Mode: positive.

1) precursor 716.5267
s [>33%]: 262.254 575.503 [C37H67O4+ (C2H8NO4P lost)]
m [8-33%]: 250.253 [C17H32N+] 263.258 451.342 [C27H47O5+] 516.475 [C34H62NO2+] 534.490 576.509 [C33H71NO4P+ (C6H4O4 lost)] 577.509
w [<8%]: 280.260
Annotation: The ion is C39H75NO8P+. Estimated probability 0.93. RT = 595 s

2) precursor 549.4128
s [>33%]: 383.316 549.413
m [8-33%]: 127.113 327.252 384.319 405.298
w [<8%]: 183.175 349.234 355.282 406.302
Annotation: The ion is C31H58NaO6+. RT = 671 s

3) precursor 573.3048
s [>33%]: 313.274 [C19H37O3+]
m [8-33%]: 155.011 [C3H8O5P+] 314.277
w [<8%]: 98.984 173.020 239.237 [C16H31O+] 261.036 [C6H14O9P+] 315.280 335.070
Annotation: Probably LPI 16:0, C25H49O12P, as [M+H]+. Estimated probability 0.90. RT = 405 s

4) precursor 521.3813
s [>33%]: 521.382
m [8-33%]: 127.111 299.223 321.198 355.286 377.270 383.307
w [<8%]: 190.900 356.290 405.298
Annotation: The ion is C29H54NaO6+. A better scan would help confirm this. RT = 644 s

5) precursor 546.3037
s [>33%]: 546.302 [precursor]
m [8-33%]: 86.097 [C5H12N+] 112.088 240.141 268.142 279.168 399.233 [C17H31N6O5+ (C9H9NO lost)] 400.235
w [<8%]: 251.111 269.149 [C13H21N2O4+]
Annotation: Ion C26H40N7O6+, likely [M+H]+ of C26H39N7O6; structure open. Class: Polypeptides. A better scan would help confirm this. Estimated probability 0.91. RT = 230 s.
Possible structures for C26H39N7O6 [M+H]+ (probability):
- CC(C)CC(NC(=O)C(CCCNC(=N)N)NC(=O)C1CCC(=O)N1)C(=O)NC(Cc1ccccc1)C(=O)O (in silico) 8%
- CCC(C)C(NC(=O)C(CCCNC(=N)N)NC(=O)C1CCC(=O)N1)C(=O)NC(Cc1ccccc1)C(=O)O (in silico) 7%
- not listed 85%

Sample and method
Source given for the study: food metagenome
Instrument: maXis
Preparation in this study: Ethanol extraction of food; C18 reversed-phase UHPLC, Bruker maXis Impact QTOF, positive polarity LC-MS/MS.
Sample metadata: method: C18 RP-UHPLC, positive mode, maXis Impact; extract: ethanol; material: Baby_Ruth
Title: GFOP - Food - Plate23 candy complex
Repository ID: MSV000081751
